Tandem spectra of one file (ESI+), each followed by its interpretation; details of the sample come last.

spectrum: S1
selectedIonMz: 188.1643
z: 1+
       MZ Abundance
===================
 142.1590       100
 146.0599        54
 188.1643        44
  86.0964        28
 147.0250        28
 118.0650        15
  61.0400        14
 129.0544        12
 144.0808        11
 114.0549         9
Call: C10H22NO2+; most likely C10H21NO2 as [M+H]+. No structure assigned. tR 1.1 min.

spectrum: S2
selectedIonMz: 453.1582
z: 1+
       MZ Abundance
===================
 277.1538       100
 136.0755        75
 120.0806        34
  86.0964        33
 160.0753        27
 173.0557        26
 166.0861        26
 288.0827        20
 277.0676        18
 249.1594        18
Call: By mass alone: 173.0557 C6H9N2O4+, 136.0755 C8H10NO+, 120.0806 C8H10N+, 86.0964 C5H12N+. Commonly read as 136.0755 (tyrosine immonium), 120.0806 (phenylalanine immonium), 86.0964 (leucine or isoleucine immonium), though other structures fit. tR 1.1 min.

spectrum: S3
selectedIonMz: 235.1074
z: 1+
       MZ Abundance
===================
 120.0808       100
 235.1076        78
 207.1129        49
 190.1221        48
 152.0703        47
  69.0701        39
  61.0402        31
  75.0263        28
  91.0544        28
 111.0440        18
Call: C12H15N2O3+; most likely C12H14N2O3 as [M+H]+. No structure assigned. Confidence 0.83. tR 1.2 min.
Chance of each structure: CYCLO(-PHE-SER), O=C1NC(Cc2ccccc2)C(=O)NC1CO as [M+H]+ (0.44); Ser-phe, NC(CO)C(=O)NC(Cc1ccccc1)C(=O)O as [M+H-H2O]+ (0.06); none of these (0.50)
Assigned peaks: 69.0701 C5H9+; 91.0544 C7H7+; 111.0440 C6H7O2+; 120.0808 C8H10N+; 152.0703 C8H10NO2+; 207.1129 C11H15N2O2+; 235.1076 C12H15N2O3+ (precursor)

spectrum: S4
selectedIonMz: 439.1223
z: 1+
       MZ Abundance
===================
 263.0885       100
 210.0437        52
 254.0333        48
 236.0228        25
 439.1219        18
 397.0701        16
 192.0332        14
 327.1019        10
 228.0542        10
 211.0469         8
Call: Ion formula probably C18H24NaO11+. Another ion of the same compound would help confirm this. Confidence 0.70. tR 1.4 min.
Assigned peaks: 263.0885 C12H16NaO5+; 439.1219 C18H24NaO11+ (precursor)

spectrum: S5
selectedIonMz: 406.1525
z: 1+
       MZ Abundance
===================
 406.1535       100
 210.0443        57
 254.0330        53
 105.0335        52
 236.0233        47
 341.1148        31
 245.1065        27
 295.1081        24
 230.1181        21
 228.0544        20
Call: No confident match or formula. tR 1.5 min.

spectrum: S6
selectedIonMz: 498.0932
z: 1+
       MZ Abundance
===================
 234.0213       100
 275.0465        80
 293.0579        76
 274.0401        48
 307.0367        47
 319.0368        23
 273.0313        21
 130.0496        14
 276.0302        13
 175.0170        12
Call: By mass alone: 130.0496 C5H8NO3+. tR 1.5 min.

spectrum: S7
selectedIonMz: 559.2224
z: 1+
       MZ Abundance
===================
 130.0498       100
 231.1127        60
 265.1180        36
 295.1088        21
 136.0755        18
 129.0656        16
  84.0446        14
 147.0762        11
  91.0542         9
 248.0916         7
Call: By mass alone: 147.0762 C5H11N2O3+, 136.0755 C8H10NO+, 130.0498 C5H8NO3+, 129.0656 C5H9N2O2+, 91.0542 C7H7+, 84.0446 C4H6NO+. Commonly read as 136.0755 (tyrosine immonium), though other structures fit. tR 1.6 min.

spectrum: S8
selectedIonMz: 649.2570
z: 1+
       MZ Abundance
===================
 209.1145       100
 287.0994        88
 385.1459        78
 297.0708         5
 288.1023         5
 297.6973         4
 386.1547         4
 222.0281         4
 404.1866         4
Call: Tentative formulas, best first: C29H42N2NaO13+, score 0.36. tR 1.7 min.

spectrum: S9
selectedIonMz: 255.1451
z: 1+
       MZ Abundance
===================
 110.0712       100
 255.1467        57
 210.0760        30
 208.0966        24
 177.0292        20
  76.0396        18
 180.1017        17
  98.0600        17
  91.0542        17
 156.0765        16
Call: Tentative formulas, best first: C11H19N4O3+, score 0.71. The first would be C11H18N4O3 as [M+H]+. Assuming C11H19N4O3+: fragment formulas: 180.1017 C10H14NO2+, 156.0765 C6H10N3O2+, 110.0712 C5H8N3+, 98.0600 C5H8NO+, 91.0542 C7H7+, 76.0396 C2H6NO2+. tR 1.9 min.

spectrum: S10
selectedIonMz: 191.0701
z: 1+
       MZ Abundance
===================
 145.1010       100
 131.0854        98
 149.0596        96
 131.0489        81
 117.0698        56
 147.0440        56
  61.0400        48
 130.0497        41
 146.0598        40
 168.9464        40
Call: Losses from the precursor: C2H2O to 149.0596, C2H4O2 to 131.0489, C2H2O3 to 117.0698. By mass alone: 131.0854 C10H11+, 117.0698 C9H9+. tR 2.1 min.

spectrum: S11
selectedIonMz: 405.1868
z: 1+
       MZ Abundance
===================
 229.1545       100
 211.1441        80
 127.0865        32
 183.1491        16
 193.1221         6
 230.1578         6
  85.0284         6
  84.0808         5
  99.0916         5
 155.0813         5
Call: Tentative formulas, best first: C18H33N2O4S2+, score 0.64; C17H29N2O9+, score 0.25. The first would be C18H32N2O4S2 as [M+H]+. Assuming C18H33N2O4S2+: fragments: 229.1545 C11H21N2O3+, 211.1441 C11H19N2O2+, 193.1221 C12H17O2+, 183.1491 C10H19N2O+, 155.0813 C7H11N2O2+, 127.0865 C6H11N2O+, 99.0916 C5H11N2+, 85.0284 C4H5O2+, 84.0808 C5H10N+. tR 2.2 min.

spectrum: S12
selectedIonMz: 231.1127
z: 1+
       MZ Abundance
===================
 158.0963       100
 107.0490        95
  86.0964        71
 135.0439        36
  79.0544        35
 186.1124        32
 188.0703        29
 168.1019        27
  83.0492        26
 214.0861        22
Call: [M+H]+ of C13H14N2O2, probably Tetrahydroharman-3-carboxylic acid, CC1NC(C(=O)O)Cc2c1[nH]c1ccccc21. Confidence 0.84. tR 2.2 min.
Chance of each structure for C13H14N2O2 [M+H]+: Tetrahydroharman-3-carboxylic acid, CC1NC(C(=O)O)Cc2c1[nH]c1ccccc21 (0.84); none of these (0.16)
Assigned peaks: 79.0544 C6H7+; 83.0492 C5H7O+; 107.0490 C7H7O+; 135.0439 C8H7O2+; 158.0963 C11H12N+; 188.0703 C11H10NO2+; 214.0861 C13H12NO2+

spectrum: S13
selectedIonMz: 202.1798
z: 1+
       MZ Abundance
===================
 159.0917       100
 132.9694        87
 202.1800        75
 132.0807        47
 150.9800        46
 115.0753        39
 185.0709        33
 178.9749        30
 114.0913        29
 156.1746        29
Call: C11H24NO2+; most likely C11H23NO2 as [M+H]+. No structure assigned. Much of the strong signal is not assigned to this ion. tR 2.3 min.

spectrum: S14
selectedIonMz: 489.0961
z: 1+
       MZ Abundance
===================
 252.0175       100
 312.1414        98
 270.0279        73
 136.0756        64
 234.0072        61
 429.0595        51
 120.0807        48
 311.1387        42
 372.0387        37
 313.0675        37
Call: By mass alone: 136.0756 C8H10NO+, 120.0807 C8H10N+. Commonly read as 136.0756 (tyrosine immonium), 120.0807 (phenylalanine immonium), though other structures fit. tR 2.4 min.

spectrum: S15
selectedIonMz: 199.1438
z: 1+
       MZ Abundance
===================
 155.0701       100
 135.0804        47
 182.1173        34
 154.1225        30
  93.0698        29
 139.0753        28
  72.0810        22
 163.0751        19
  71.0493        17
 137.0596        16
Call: Ion formula probably C10H19N2O2+. Confidence 0.59. tR 2.5 min.
Assigned peaks: 71.0493 C4H7O+; 72.0810 C4H10N+; 93.0698 C7H9+; 135.0804 C9H11O+; 139.0753 C8H11O2+; 154.1225 C9H16NO+; 182.1173 C10H16NO2+

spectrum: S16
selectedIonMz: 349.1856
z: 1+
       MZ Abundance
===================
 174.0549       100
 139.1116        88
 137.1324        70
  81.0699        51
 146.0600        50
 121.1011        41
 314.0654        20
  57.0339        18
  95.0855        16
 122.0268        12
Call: Ion formula probably C16H29O8+. Another ion of the same compound would help confirm this. Confidence 0.54. tR 2.6 min.
Assigned peaks: 57.0339 C3H5O+; 81.0699 C6H9+; 95.0855 C7H11+; 121.1011 C9H13+; 137.1324 C10H17+; 139.1116 C9H15O+

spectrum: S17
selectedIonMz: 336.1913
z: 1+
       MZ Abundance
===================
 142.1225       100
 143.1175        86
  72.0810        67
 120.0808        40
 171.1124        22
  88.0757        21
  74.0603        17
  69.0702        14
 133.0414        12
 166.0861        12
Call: Tentatively Ala-Val-Phe, CC(N)C(=O)NC(C(=O)NC(Cc1ccccc1)C(=O)O)C(C)C or a related isomer (C17H25N3O4, [M+H]+). Confidence 0.51. tR 2.7 min.
Chance of each structure for C17H25N3O4 [M+H]+: Ala-Val-Phe, CC(N)C(=O)NC(C(=O)NC(Cc1ccccc1)C(=O)O)C(C)C (0.16); Val-Ala-Phe, CC(NC(=O)C(N)C(C)C)C(=O)NC(Cc1ccccc1)C(=O)O (0.08); none of these (0.76)
Assigned peaks: 69.0702 C5H9+; 72.0810 C4H10N+; 74.0603 C3H8NO+; 88.0757 C4H10NO+; 120.0808 C8H10N+; 142.1225 C8H16NO+; 143.1175 C7H15N2O+; 166.0861 C9H12NO2+; 171.1124 C8H15N2O2+

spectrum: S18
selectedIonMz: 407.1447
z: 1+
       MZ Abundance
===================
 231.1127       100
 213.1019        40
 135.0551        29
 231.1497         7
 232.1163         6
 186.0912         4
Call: Ion formula probably C19H23N2O8+. Confidence 0.58. tR 2.8 min.
Assigned peaks: 135.0551 C7H7N2O+; 186.0912 C12H12NO+; 213.1019 C13H13N2O+; 231.1127 C13H15N2O2+; 231.1497 C14H19N2O+

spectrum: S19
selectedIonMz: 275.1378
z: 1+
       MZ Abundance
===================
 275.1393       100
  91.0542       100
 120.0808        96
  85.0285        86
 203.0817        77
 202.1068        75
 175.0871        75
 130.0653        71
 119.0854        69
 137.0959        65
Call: Tentative formulas, best first: C15H19N2O3+, score 0.62. The first would be C15H18N2O3 as [M+H]+. Assuming C15H19N2O3+: fragments: 203.0817 C11H11N2O2+, 175.0871 C10H11N2O+, 137.0959 C9H13O+, 130.0653 C9H8N+, 120.0808 C8H10N+, 119.0854 C9H11+, 91.0542 C7H7+, 85.0285 C4H5O2+. tR 2.8 min.

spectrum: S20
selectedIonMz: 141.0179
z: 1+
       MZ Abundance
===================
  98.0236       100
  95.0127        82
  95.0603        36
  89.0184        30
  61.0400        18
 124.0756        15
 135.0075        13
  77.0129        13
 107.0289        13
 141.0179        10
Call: Ion formula probably C6H5O4+. Much of the strong signal is not assigned to this ion. tR 3.3 min.

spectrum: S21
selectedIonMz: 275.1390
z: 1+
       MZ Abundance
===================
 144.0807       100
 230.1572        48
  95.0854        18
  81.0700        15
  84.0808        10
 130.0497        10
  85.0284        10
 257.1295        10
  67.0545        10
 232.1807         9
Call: C15H19N2O3+; most likely C15H18N2O3 as [M+H]+. No structure assigned. Confidence 0.76. tR 3.4 min.
Assigned peaks: 67.0545 C5H7+; 81.0700 C6H9+; 84.0808 C5H10N+; 85.0284 C4H5O2+; 95.0854 C7H11+; 130.0497 C5H8NO3+; 144.0807 C10H10N+

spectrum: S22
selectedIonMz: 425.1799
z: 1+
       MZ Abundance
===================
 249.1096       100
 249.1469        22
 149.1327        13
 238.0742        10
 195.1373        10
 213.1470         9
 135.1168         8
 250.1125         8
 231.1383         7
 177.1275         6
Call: By mass alone: 149.1327 C11H17+, 135.1168 C10H15+. tR 3.4 min.

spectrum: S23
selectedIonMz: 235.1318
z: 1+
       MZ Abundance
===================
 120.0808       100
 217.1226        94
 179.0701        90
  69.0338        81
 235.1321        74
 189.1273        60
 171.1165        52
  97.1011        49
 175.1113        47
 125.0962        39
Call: Losses from the precursor: H2O to 217.1226, CH2O2 to 189.1273, C4H8 to 179.0701, CH2O2 + H2O to 171.1165. By mass alone: 171.1165 C13H15+, 125.0962 C8H13O+, 97.1011 C7H13+, 69.0338 C4H5O+. tR 3.5 min.

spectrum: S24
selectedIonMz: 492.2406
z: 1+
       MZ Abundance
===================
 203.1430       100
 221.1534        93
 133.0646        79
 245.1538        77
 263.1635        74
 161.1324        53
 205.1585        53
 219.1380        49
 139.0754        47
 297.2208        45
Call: Tentative formulas, best first: C26H38NO6S+, score 0.63. Assuming C26H38NO6S+: main product ions: 297.2208 C21H29O+, 263.1635 C16H23O3+, 245.1538 C16H21O2+, 221.1534 C14H21O2+, 219.1380 C14H19O2+, 205.1585 C14H21O+, 203.1430 C14H19O+, 161.1324 C12H17+, 139.0754 C8H11O2+, 133.0646 C9H9O+. tR 3.5 min.

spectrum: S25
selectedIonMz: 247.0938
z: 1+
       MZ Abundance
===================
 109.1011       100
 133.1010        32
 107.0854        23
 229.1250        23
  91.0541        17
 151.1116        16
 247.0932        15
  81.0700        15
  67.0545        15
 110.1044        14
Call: C12H16NaO4+; most likely C12H16O4 as [M+Na]+. No structure assigned. Another ion of the same compound would help confirm this. Confidence 0.90. tR 3.7 min.
Assigned peaks: 67.0545 C5H7+; 81.0700 C6H9+; 91.0541 C7H7+; 107.0854 C8H11+; 109.1011 C8H13+; 133.1010 C10H13+; 151.1116 C10H15O+; 247.0932 C12H16NaO4+ (precursor)

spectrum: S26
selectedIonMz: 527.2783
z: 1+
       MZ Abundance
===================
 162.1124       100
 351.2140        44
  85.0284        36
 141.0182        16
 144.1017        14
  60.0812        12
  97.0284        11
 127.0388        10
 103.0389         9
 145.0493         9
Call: Tentative formulas, best first: C26H43N2O7S+, score 0.65. Assuming C26H43N2O7S+: fragments: 351.2140 C24H31S+, 162.1124 C7H16NO3+, 145.0493 C6H9O4+, 144.1017 C7H14NO2+, 141.0182 C6H5O4+, 127.0388 C6H7O3+, 103.0389 C4H7O3+, 97.0284 C5H5O2+, 85.0284 C4H5O2+, 60.0812 C3H10N+. tR 3.8 min.

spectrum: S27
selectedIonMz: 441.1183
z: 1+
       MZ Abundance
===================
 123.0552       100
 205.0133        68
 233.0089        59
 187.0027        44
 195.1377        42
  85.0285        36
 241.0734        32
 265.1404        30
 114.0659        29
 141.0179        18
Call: By mass alone: 123.0552 C6H7N2O+, 114.0659 C4H8N3O+, 85.0285 C4H5O2+. Tentative formulas, best first: C16H21N6O7S+, score 0.11. tR 3.8 min.

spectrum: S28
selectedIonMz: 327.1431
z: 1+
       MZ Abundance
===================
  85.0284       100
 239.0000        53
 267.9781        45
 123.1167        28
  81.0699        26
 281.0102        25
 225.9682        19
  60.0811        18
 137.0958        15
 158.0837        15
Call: Ion formula probably C16H23O7+. tR 3.8 min.

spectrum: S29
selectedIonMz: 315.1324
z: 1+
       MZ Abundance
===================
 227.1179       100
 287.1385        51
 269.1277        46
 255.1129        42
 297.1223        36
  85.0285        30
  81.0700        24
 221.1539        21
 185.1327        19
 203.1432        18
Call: Losses from the precursor: H2O to 297.1223, CO to 287.1385, CH2O2 to 269.1277. Tentative formulas, best first: C17H19N2O4+, score 0.80. The first would be C17H18N2O4 as [M+H]+. Assuming C17H19N2O4+: main product ions: 297.1223 C17H17N2O3+, 287.1385 C16H19N2O3+, 269.1277 C16H17N2O2+, 255.1129 C15H15N2O2+, 227.1179 C14H15N2O+, 203.1432 C14H19O+, 185.1327 C14H17+, 85.0285 C4H5O2+, 81.0700 C6H9+. tR 3.8 min.

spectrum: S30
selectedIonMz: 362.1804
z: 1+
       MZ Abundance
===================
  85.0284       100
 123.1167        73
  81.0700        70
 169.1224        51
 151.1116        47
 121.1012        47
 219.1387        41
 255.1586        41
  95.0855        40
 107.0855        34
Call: C16H28NO8+; most likely C16H24O8 as [M+NH4]+. No structure assigned. Confidence 0.78. tR 3.9 min.
Assigned peaks: 81.0700 C6H9+; 85.0284 C4H5O2+; 95.0855 C7H11+; 107.0855 C8H11+; 121.1012 C9H13+; 123.1167 C9H15+; 151.1116 C10H15O+; 169.1224 C10H17O2+; 219.1387 C14H19O2+; 255.1586 C14H23O4+

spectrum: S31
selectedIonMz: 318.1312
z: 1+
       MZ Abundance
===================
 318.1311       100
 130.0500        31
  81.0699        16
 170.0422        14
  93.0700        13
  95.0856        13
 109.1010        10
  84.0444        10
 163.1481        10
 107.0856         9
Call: Ion formula probably C15H21NNaO5+. Confidence 0.61. tR 4.1 min.
Assigned peaks: 81.0699 C6H9+; 84.0444 C4H6NO+; 93.0700 C7H9+; 95.0856 C7H11+; 107.0856 C8H11+; 109.1010 C8H13+; 130.0500 C5H8NO3+; 163.1481 C12H19+; 170.0422 C5H9NNaO4+; 318.1311 C15H21NNaO5+ (precursor)

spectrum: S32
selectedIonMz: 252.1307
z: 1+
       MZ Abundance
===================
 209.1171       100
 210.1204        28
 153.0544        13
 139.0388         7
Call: Unknown. tR 4.5 min.

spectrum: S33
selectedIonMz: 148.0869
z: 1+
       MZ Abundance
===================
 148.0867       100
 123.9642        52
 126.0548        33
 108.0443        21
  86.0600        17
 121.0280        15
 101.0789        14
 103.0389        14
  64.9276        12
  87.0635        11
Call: Ion formula probably C8H10N3+. This spectrum alone may not be enough to confirm it. Much of the strong signal is not assigned to this ion. tR 6.0 min.

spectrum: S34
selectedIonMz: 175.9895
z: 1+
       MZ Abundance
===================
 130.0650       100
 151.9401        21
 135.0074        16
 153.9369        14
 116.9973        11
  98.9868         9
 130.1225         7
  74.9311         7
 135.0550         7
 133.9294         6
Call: No annotation. tR 6.6 min.

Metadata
Source: Homo sapiens
Mass spectrometer: Q Exactive
Method: C18 RP-UHPLC, positive mode, Q Exactive
Clinical group: type 1 diabetes, overweight
Material: urine
Project: IIN - Seed Urine Data
Keywords: Urine, Diabetes, Human
